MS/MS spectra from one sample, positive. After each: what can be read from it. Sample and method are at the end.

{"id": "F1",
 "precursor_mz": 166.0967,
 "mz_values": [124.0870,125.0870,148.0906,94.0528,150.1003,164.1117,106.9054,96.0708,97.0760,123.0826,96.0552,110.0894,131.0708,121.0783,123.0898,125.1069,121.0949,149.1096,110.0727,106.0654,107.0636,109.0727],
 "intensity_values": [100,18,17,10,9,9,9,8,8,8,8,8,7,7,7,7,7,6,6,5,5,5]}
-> Best ion formula, uncertain: C8H12N3O+. Estimated probability 0.52. RT = 781 s.
Fragment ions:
  124.0870 = C6H10N3+ loss of C2H2O
  106.0654 = C7H8N+ loss of CH4N2O
  97.0760 = C5H9N2+ loss of C3H3NO
  96.0552 = C4H6N3+ loss of C4H6O

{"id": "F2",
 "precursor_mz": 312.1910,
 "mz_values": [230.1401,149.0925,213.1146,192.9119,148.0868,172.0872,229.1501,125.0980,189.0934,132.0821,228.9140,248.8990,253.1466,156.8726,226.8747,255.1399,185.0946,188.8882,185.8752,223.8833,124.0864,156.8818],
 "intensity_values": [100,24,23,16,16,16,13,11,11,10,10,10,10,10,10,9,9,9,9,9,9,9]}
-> Ranked ion formulas (unconfirmed): C15H26N3O4+, score 0.08. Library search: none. RT = 994 s

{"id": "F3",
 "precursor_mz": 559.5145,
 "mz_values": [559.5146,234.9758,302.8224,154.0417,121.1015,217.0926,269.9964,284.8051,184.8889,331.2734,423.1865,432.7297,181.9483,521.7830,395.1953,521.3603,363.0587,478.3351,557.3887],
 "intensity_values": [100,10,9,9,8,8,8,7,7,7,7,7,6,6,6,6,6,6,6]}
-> Composition C34H68N2NaO2+; not identified further. Another ion of the same compound would help confirm this. RT = 800 s

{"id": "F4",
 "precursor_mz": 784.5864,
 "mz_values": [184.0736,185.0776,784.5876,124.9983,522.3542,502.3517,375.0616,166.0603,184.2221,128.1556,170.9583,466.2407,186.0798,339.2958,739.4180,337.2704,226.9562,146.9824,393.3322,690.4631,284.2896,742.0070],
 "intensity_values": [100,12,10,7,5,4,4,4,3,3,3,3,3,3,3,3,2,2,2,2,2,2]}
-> Probably PC 36:3, C44H82NO8P, as [M+H]+. Estimated probability 0.76. RT = 793 s.
Fragment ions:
  784.5876 = C44H83NO8P+ (precursor)
  522.3542 = C26H53NO7P+
  502.3517 = C23H53NO8P+
  124.9983 = C2H6O4P+

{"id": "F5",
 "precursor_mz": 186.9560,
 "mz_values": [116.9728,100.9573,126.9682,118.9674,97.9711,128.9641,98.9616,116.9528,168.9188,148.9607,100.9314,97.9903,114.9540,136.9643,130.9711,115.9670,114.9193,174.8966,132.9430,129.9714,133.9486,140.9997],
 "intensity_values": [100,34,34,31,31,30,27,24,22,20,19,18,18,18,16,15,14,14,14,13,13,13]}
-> Reads as inorganic or metal-containing ion. This scan alone may not settle the call. Estimated probability 0.77. RT = 1005 s

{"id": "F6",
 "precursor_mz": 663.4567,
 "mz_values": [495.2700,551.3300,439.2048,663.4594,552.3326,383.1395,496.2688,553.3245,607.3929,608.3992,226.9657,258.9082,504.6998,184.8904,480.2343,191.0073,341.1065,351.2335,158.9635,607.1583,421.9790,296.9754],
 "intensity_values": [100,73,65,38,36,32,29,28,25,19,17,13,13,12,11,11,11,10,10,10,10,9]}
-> Likely Tris(2,4-di-tert-butylphenyl)phosphate, CC(C)(C)c1ccc(OP(=O)(Oc2ccc(C(C)(C)C)cc2C(C)(C)C)Oc2ccc(C(C)(C)C)cc2C(C)(C)C)c(C(C)(C)C)c1 (C42H63O4P, [M+H]+). Likely class: Organic phosphoric acids and derivatives. Estimated probability 0.78. RT = 844 s.
Ranked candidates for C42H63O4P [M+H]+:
  Tris(2,4-di-tert-butylphenyl)phosphate, CC(C)(C)c1ccc(OP(=O)(Oc2ccc(C(C)(C)C)cc2C(C)(C)C)Oc2ccc(C(C)(C)C)cc2C(C)(C)C)c(C(C)(C)C)c1, p=78%
  something else, p=22%
Fragment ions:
  663.4594 = C42H64O4P+ (precursor)
  607.3929 = C38H56O4P+ loss of C4H8
  551.3300 = C34H48O4P+
  439.2048 = C26H32O4P+
  383.1395 = C22H24O4P+

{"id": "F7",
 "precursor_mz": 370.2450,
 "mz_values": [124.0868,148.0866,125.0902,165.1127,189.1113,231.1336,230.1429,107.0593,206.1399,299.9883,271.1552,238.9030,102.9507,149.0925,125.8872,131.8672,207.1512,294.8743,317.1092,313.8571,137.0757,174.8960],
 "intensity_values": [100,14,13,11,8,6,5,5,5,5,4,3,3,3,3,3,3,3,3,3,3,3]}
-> No formula scored well. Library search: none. RT = 993 s

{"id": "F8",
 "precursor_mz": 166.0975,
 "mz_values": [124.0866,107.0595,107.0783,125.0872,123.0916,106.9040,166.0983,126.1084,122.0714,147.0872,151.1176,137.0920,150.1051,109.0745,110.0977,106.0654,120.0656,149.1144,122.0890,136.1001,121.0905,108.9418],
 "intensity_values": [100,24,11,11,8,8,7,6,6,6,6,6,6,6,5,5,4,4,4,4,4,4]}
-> Likely formula C8H11N3O ([M+H]+, ion C8H12N3O+). This scan alone may not settle the call. Estimated probability 0.84. RT = 975 s.
Fragment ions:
  166.0983 = C8H12N3O+ (precursor)
  124.0866 = C6H10N3+ loss of C2H2O
  123.0916 = C7H11N2+ loss of HNCO
  122.0714 = C6H8N3+ loss of C2H4O
  109.0745 = C6H9N2+ loss of C2H3NO
  107.0595 = C6H7N2+ loss of C2H5NO
  106.0654 = C7H8N+ loss of CH4N2O

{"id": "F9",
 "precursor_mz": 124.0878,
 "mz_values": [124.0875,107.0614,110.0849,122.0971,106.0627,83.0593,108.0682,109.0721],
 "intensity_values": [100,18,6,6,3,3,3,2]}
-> Losses from the precursor: NH3 to 107.0614. No formula scored well. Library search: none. RT = 980 s

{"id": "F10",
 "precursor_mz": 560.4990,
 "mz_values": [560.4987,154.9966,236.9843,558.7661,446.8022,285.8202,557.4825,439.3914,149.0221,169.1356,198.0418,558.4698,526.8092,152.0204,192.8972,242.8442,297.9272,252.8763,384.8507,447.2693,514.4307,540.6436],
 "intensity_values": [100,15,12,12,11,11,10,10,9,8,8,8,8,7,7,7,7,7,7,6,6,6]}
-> Composition C34H67NNaO3+; not identified further. Another ion of the same compound would help confirm this. RT = 782 s

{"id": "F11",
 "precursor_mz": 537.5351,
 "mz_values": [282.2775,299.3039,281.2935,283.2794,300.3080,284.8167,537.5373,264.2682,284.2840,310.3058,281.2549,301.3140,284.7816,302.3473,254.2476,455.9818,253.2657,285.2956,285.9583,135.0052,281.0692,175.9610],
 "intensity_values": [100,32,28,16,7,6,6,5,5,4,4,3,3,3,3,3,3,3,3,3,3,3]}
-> Tentatively N-[2-(hexadecanoylamino)ethyl]hexadecanamide, CCCCCCCCCCCCCCCC(=O)NCCNC(=O)CCCCCCCCCCCCCCC or a related isomer (C34H68N2O2, [M+H]+). This scan alone may not settle the call. Estimated probability 0.53. RT = 801 s.
Ranked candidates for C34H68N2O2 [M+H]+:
  N-[2-(hexadecanoylamino)ethyl]hexadecanamide, CCCCCCCCCCCCCCCC(=O)NCCNC(=O)CCCCCCCCCCCCCCC, p=53%
  something else, p=47%
Fragment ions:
  537.5373 = C34H69N2O2+ (precursor)
  299.3039 = C18H39N2O+
  282.2775 = C18H36NO+
  281.2935 = C18H37N2+
  264.2682 = C18H34N+

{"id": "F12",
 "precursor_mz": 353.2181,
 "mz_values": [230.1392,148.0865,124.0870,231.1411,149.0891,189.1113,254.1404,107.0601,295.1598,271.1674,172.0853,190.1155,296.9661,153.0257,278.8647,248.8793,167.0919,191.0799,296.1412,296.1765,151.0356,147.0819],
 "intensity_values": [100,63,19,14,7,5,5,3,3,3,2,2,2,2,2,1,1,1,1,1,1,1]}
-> Ranked ion formulas (unconfirmed): C17H29N4O4+, score 0.12. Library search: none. RT = 993 s

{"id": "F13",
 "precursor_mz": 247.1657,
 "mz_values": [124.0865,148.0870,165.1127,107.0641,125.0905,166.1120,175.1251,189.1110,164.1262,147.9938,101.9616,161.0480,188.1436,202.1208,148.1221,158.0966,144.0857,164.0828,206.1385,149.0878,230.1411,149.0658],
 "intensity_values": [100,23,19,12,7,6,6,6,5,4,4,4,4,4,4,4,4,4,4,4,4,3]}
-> Best ion formula, uncertain: C12H19N6+. The call may need more than this one scan. Estimated probability 0.62. RT = 781 s.
Fragment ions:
  165.1127 = C8H13N4+ loss of C4H6N2
  148.0870 = C8H10N3+ loss of C4H9N3
  124.0865 = C6H10N3+

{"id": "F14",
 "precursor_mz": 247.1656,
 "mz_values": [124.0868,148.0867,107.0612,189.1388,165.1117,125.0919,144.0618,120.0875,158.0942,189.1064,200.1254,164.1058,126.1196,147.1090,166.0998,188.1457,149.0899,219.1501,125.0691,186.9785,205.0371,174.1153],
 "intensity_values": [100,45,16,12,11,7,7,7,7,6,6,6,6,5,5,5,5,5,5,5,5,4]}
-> Best ion formula, uncertain: C12H19N6+. Estimated probability 0.74. RT = 811 s.
Fragment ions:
  165.1117 = C8H13N4+ loss of C4H6N2
  148.0867 = C8H10N3+ loss of C4H9N3
  124.0868 = C6H10N3+
  107.0612 = C6H7N2+

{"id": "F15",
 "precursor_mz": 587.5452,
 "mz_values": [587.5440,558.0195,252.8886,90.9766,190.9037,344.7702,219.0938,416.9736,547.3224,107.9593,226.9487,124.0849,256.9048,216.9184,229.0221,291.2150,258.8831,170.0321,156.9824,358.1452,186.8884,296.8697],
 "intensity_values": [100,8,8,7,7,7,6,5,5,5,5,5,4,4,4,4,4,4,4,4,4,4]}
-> Best ion formula, uncertain: C36H72N2NaO2+. Another ion of the same compound would help confirm this. RT = 832 s

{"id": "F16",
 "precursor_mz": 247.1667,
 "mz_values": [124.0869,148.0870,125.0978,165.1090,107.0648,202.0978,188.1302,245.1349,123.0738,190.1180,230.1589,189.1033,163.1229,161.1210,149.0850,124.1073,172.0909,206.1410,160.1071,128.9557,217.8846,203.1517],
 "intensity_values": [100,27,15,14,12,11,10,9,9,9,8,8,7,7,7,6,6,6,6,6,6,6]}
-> Best ion formula, uncertain: C12H19N6+. The call may need more than this one scan. Estimated probability 0.75. RT = 935 s.
Fragment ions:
  206.1410 = C10H16N5+ loss of C2H3N
  163.1229 = C10H15N2+ loss of C2H4N4
  148.0870 = C8H10N3+ loss of C4H9N3
  124.0869 = C6H10N3+

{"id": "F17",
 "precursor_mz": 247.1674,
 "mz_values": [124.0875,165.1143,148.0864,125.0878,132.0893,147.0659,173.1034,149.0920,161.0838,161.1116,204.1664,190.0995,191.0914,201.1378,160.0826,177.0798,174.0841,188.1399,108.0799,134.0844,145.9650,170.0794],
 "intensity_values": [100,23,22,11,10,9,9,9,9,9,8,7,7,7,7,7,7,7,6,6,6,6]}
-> Best ion formula, uncertain: C16H23O2+. Estimated probability 0.55. RT = 877 s

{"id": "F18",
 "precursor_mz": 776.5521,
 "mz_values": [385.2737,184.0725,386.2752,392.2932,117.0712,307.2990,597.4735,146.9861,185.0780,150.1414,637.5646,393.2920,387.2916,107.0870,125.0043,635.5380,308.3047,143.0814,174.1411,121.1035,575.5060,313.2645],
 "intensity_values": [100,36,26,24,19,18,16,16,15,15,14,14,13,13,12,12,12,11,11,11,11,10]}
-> Best ion formula, uncertain: C45H79NO7P+. Estimated probability 0.76. RT = 776 s.
Fragment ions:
  635.5380 = C43H71O3+
  385.2737 = C25H37O3+
  307.2990 = C21H39O+

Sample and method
Organism or sample type: Homo sapiens
MS platform: maXis
Preparation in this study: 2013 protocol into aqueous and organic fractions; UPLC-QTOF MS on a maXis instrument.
Method: organic extract, maXis
Material: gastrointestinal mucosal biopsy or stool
Project: Human dataset
Accession: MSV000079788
